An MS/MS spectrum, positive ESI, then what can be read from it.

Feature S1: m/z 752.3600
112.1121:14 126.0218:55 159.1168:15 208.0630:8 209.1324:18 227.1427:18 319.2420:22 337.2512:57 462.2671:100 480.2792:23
By mass alone: 159.1168 C12H15+, 112.1121 C7H14N+. tR 3.4 min.

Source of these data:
Source: Homo sapiens
MS platform: Q Exactive
Preparation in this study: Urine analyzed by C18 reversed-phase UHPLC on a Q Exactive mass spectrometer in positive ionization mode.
Method: C18 RP-UHPLC positive mode, Q Exactive
Clinical group: healthy
Material: urine
Study: SEED Grants - - Urine
